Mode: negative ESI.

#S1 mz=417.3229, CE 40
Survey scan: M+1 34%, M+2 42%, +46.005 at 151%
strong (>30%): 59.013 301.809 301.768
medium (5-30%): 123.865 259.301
Ion formula C23H45O6-; adduct and structure open. This scan alone may not settle the call. RT = 175 s

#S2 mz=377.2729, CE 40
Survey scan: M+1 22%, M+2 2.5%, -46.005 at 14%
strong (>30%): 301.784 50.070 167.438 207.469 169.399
Tentative composition C20H41O4S-. Another ion of the same compound would help confirm this. Some main peaks are unassigned, so the spectrum may be mixed. RT = 175 s

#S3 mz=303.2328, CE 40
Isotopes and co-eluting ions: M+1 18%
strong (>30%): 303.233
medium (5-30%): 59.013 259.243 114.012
Tentative composition C20H31O2-. This scan alone may not settle the call. RT = 177 s

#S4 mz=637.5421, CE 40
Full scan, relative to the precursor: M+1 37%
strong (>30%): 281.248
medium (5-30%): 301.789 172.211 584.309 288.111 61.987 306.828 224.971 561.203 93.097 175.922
Tentative composition C39H73O6-. RT = 178 s.
Peak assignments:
m/z 281.248 C18H33O2-

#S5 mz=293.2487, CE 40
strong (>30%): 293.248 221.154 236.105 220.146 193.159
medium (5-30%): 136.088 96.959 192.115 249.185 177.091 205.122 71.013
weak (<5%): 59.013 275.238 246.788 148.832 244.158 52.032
Tentative composition C19H33O2-. The spectrum may be mixed. RT = 179 s

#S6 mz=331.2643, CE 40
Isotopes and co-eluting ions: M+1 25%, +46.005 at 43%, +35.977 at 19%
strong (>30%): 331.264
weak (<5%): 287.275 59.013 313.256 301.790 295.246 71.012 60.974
A weak lead: FA 22:4, C22H36O2, [M-H]-. RT = 180 s

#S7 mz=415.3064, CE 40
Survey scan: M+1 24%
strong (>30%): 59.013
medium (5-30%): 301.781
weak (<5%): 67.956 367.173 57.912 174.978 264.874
Tentative composition C23H43O6-. This scan alone may not settle the call. RT = 180 s

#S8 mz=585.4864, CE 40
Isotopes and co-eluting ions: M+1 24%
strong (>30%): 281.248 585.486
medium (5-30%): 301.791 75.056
Tentatively FAHFA 36:1, CCCCCCCCC=CCCCCCCCC(=O)OC(CCCCCCCCC)CCCCCCCC(=O)O or a related isomer (C36H68O4, [M+Na-2H]-). Another ion of the same compound would help confirm this. RT = 180 s.
Peak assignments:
m/z 585.486 precursor
m/z 281.248 C18H33O2-

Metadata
Organism or sample type: Homo sapiens; Rickettsia parkeri
Mass spectrometer: Thermo Q Exactive HF hybrid Orbitrap
Sample: time: 4 days; material: A549 cells; strain: A549; treatment: Rickettsia parkeri infection
Data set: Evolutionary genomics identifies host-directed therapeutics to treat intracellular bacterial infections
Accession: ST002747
